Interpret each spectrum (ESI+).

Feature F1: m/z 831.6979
184.0744 / 100
361.2698 / 10
185.0783 / 7
828.6844 / 6
186.0768 / 6
125.0015 / 6
829.6902 / 6
827.6567 / 5
831.6916 / 5 "precursor"
385.2797 / 5
769.4713 / 5
774.5695 / 5
287.2379 / 5 "C20H31O+"
147.1156 / 5
472.3461 / 5
649.5422 / 4
362.2821 / 4 "C19H41NO3P+"
118.0894 / 4
310.3841 / 4
363.2849 / 4
247.2405 / 4 "C13H31N2O2+"
269.2353 / 4
652.5993 / 4
776.6196 / 4
492.3748 / 4
651.5175 / 4
747.4863 / 4
246.2024 / 4
Identity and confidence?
Best ion formula, uncertain: C47H96N2O7P+. This scan alone may not settle the call. Retention 8.2 min.

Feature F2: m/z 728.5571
337.2722 / 100
184.0732 / 56
339.2886 / 55 "C21H39O3+"
363.2898 / 23 "C23H39O3+"
338.2766 / 21
392.2897 / 14
589.5505 / 12
95.0882 / 9
307.2972 / 8
340.2948 / 8
587.5372 / 8
390.2764 / 7 "C20H41NO4P+"
294.3150 / 7 "C20H40N+"
365.3130 / 6
155.0107 / 5 "C3H8O5P+"
308.2994 / 5
185.0780 / 5
121.1040 / 5
393.2946 / 5
263.2315 / 4
107.0855 / 4 "C8H11+"
365.2637 / 4
97.1015 / 4
364.2895 / 4
391.2807 / 4
149.1333 / 3
545.2629 / 3
247.2403 / 3
Which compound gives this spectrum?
Composition C41H79NO7P+; not identified further. Retention 8.4 min.

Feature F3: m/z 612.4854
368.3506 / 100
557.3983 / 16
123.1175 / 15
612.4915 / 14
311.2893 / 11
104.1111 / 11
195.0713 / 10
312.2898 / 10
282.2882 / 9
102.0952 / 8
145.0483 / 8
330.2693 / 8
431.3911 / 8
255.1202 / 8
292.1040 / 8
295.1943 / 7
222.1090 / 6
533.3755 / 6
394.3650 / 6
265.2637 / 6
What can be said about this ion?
Best ion formula, uncertain: C35H66NO7+. This scan alone may not settle the call. Retention 9.0 min.

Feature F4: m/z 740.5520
184.0732 / 100
603.5308 / 13
185.0792 / 11
740.5416 / 9
146.9805 / 7
666.4818 / 7
683.4912 / 6
284.2715 / 5
681.4827 / 4
684.4986 / 4 "C38H71NO7P+ loss of C4H8"
537.5303 / 4
164.0108 / 4
542.4910 / 3
538.5294 / 3
725.5529 / 3
361.2733 / 3
109.1030 / 2
186.0903 / 2
736.5750 / 2
86.0989 / 2
294.2879 / 2
682.4503 / 2
308.2824 / 2
199.1518 / 2
What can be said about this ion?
Likely the lipid PC O-34:4 (C42H78NO7P, [M+H]+). Retention 9.1 min.

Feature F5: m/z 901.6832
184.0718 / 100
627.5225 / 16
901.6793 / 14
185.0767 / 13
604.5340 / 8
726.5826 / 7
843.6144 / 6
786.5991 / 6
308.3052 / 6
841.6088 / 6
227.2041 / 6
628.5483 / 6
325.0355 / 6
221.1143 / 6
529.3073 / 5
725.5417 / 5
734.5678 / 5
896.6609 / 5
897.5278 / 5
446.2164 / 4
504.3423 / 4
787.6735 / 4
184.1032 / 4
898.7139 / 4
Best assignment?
Best ion formula, uncertain: C54H95NO7P+. What was isolated is the M+1 isotope of that ion. Retention 9.5 min.

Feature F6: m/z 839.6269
184.0744 / 100
837.6031 / 14
836.6093 / 14
653.5447 / 11
655.5659 / 11
778.5718 / 8
363.2816 / 8
839.6232 / 7 "precursor"
185.0782 / 6
835.6068 / 5
185.1666 / 5 "C10H21N2O+"
631.5884 / 5
776.5861 / 4
777.5455 / 4
776.5215 / 4
778.5321 / 4
654.6110 / 4
835.6577 / 4
266.1847 / 4
438.2708 / 4
342.3177 / 3
702.7121 / 3
655.6102 / 3
146.9866 / 3
241.1032 / 3
246.9665 / 3
605.5450 / 3
337.2871 / 3
Which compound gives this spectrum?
Ion C47H88N2O8P+, likely [M+NH4]+ of C47H84NO8P; structure open. Class: Glycerophospholipids. Retention 9.6 min.

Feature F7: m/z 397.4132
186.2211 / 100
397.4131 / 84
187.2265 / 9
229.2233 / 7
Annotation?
Formula candidates: C25H53N2O+ (score 0.26, explains 56%). Retention 10.5 min.

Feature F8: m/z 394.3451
394.3488 / 100 "precursor"
134.0978 / 37 "C9H12N+"
322.2521 / 13 "C23H32N+ loss of C5H12"
186.2204 / 7
107.0876 / 3
217.1717 / 3
337.1342 / 3
134.1270 / 3
205.1750 / 3
252.1709 / 3
379.3003 / 3
203.1048 / 2
294.1491 / 2
355.2482 / 2
324.2654 / 2
What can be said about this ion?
Tentatively DODPA, CC(C)(C)CC(C)(C)c1ccc(Nc2ccc(C(C)(C)CC(C)(C)C)cc2)cc1 (C28H43N, [M+H]+). This scan alone may not settle the call. Retention 10.6 min.
Candidates for C28H43N [M+H]+, with the chance of each: DODPA, CC(C)(C)CC(C)(C)c1ccc(Nc2ccc(C(C)(C)CC(C)(C)C)cc2)cc1, p=0.66; CCCCCC(C)(C)c1ccc(Nc2ccc(C(C)(C)CCCCC)cc2)cc1, p=0.11; CCC(C)(C)C(C)(C)c1ccc(Nc2ccc(C(C)(C)C(C)(C)CC)cc2)cc1, p=0.04; not listed, p=0.19

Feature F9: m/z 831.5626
184.0724 / 100
647.4950 / 20
146.9779 / 19
831.5717 / 17 "precursor"
648.5064 / 12
771.4872 / 11 "C44H70NO8P+•"
765.6022 / 9
828.6893 / 9
124.9979 / 8 "C4HN2O3+"
828.5778 / 7
625.5065 / 7
775.5284 / 7 "C45H76O8P+ loss of C2H4N2"
133.0812 / 7
692.6535 / 6
105.0745 / 6
651.5188 / 6
365.2923 / 5
131.0796 / 5
295.2370 / 5
164.0068 / 5
389.3223 / 5 "C29H41+"
145.1115 / 5
772.4990 / 5 "C44H71NO8P+ loss of C3H9N"
192.1736 / 5
277.1418 / 5
157.0999 / 4
361.2723 / 4 "C18H37N2O5+"
222.0875 / 4
Best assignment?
Best ion formula, uncertain: C47H80N2O8P+. Retention 10.6 min.

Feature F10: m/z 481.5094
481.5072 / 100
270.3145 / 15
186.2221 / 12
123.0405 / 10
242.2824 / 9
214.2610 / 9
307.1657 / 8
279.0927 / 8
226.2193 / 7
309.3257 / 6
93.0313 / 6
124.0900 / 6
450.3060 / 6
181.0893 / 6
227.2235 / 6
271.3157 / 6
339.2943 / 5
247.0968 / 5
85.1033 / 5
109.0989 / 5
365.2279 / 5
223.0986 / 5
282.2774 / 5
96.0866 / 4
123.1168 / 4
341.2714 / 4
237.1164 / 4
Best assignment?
Best ion formula, uncertain: C31H65N2O+. This scan alone may not settle the call. Retention 11.0 min.

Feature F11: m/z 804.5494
184.0746 / 100
804.5505 / 30 "precursor"
146.9822 / 17
802.5664 / 14
621.4919 / 14 "C41H65O4+"
745.4754 / 14
746.4728 / 10
749.5237 / 10
361.2721 / 10
622.4822 / 9
625.5150 / 7
389.2967 / 7
446.3279 / 6 "C27H44NO4+"
131.0890 / 6
301.2119 / 6
363.2820 / 5
149.0938 / 5
421.3474 / 5
599.5880 / 5
453.9660 / 4
801.6076 / 4
269.2453 / 4
622.0012 / 4
164.0396 / 4
641.6056 / 4
349.3720 / 4
385.2625 / 4
480.2009 / 4
What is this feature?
Ion C46H79NO8P+, likely [M+H]+ of C46H78NO8P; structure open. Retention 11.0 min.

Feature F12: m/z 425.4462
425.4455 / 100 "precursor"
186.2217 / 35 "C12H28N+"
214.2535 / 29 "C14H32N+"
215.2551 / 7
187.2278 / 6
229.2242 / 2
251.1213 / 2
257.2504 / 2
186.1981 / 2
227.0784 / 2
149.0268 / 2
181.0896 / 2
138.0668 / 1
179.0627 / 1
258.2571 / 1
285.2884 / 1
405.2236 / 1
154.1224 / 1
148.9694 / 1
205.0905 / 1
230.2416 / 1
119.0058 / 1
274.1889 / 1
309.1268 / 1
233.1173 / 1
198.9539 / 1
182.1550 / 1
242.2803 / 1
What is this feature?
Best ion formula, uncertain: C27H57N2O+. This scan alone may not settle the call. Retention 11.3 min.

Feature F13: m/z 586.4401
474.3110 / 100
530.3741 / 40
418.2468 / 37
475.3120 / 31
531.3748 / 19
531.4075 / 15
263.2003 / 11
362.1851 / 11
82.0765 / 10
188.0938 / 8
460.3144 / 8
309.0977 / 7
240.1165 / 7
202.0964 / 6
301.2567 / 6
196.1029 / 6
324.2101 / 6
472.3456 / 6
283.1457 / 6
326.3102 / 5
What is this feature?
Best ion formula, uncertain: C36H61NO3P+. This scan alone may not settle the call. Retention 11.8 min.

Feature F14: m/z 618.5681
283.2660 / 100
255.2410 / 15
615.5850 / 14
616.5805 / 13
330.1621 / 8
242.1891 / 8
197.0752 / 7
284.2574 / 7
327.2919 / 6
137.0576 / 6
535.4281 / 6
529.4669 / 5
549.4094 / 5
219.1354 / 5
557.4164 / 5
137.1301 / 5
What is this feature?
Formula candidates: C36H76NO6+ (score 0.15, explains 36%). Retention 11.9 min.

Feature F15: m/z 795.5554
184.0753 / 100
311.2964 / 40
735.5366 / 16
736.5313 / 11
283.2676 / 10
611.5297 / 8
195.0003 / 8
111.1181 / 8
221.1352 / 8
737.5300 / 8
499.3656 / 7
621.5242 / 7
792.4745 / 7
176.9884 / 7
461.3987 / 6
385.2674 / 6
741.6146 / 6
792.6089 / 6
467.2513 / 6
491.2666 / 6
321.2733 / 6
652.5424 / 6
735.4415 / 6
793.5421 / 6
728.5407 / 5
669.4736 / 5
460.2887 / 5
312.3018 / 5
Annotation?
Losses from the precursor: C2H4O2 to 735.5366. By mass alone: 111.1181 C8H15+. Retention 12.0 min.

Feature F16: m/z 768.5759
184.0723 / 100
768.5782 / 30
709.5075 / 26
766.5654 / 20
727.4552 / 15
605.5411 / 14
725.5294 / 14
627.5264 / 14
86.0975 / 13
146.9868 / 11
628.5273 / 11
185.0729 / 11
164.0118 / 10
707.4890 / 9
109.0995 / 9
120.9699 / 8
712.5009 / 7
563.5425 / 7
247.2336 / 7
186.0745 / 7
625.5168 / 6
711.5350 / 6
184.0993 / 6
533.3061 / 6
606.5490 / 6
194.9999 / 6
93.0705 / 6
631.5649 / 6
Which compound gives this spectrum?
Losses from the precursor: C3H9N to 709.5075. By mass alone: 93.0705 C7H9+, 86.0975 C5H12N+. Retention 12.1 min.

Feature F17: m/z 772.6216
184.0760 / 100
283.2649 / 14 "C18H35O2+"
164.0081 / 8
185.0807 / 8
772.6228 / 8 "precursor"
120.9712 / 7
311.2951 / 6 "C20H39O2+"
770.5035 / 5
631.5740 / 5
770.5761 / 5
769.5991 / 5
311.3182 / 4
385.2684 / 4
768.5870 / 4
172.1313 / 4
727.4656 / 4
729.5139 / 4
199.0979 / 4
633.5616 / 4
386.2717 / 4
731.5037 / 3
630.5534 / 3
710.5180 / 3
313.1613 / 3
284.2692 / 3
309.1930 / 3
336.3399 / 3
361.2848 / 3
Which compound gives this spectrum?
Likely the lipid PC O-36:2 (C44H86NO7P, [M+H]+). Retention 12.2 min.

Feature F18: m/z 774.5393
184.0730 / 100
774.5356 / 13
185.0733 / 10
311.2924 / 8
772.6164 / 8
731.5038 / 7 "C43H72O7P+ loss of C2H5N"
283.2630 / 6 "C18H35O2+"
385.2682 / 6
772.4954 / 6
631.5623 / 5
355.0674 / 5
164.0056 / 5
735.5197 / 5
635.5457 / 4 "C43H71O3+"
207.1069 / 4
504.4081 / 4
375.1903 / 4
772.5540 / 4
165.1570 / 3
239.0965 / 3
598.4760 / 3
195.0079 / 3
729.4827 / 3
386.2798 / 3
293.2159 / 3
631.6011 / 3
95.0866 / 3
149.1298 / 3
Best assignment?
Best ion formula, uncertain: C45H77NO7P+. This scan alone may not settle the call. Retention 12.4 min.

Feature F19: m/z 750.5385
184.0738 / 100
750.5477 / 22 "precursor"
606.5477 / 21 "C38H72NO4+"
164.0089 / 18
185.0714 / 16
709.5057 / 15 "C40H72NO7P+•"
707.4930 / 15 "C40H70NO7P+•"
747.5099 / 15
363.2780 / 14 "C22H37NO3+•"
361.2818 / 14
389.3084 / 12 "C25H41O3+"
265.2491 / 12
307.2929 / 11
571.4601 / 10
392.2926 / 10 "C20H43NO4P+"
695.4641 / 9
748.5745 / 8
605.5500 / 7 "C39H73O4+"
239.0947 / 7
385.2809 / 7
362.2775 / 7
434.3544 / 7
167.9892 / 7
377.1673 / 6
608.5672 / 6
549.4993 / 6 "C32H70O4P+"
227.0411 / 6
414.2713 / 6
What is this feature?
Best ion formula, uncertain: C43H77NO7P+. This scan alone may not settle the call. Retention 12.8 min.

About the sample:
Species: Homo sapiens
MS platform: maXis
Study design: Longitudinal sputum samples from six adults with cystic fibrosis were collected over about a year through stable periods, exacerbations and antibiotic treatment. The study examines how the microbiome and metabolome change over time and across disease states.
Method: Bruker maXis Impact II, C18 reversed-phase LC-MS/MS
Extract: ethyl acetate and methanol
Material: sputum
Clinical group: cystic fibrosis
Dataset: Longitudinal CF Sputum Samples
Keywords: Cystic Fibrosis
Repository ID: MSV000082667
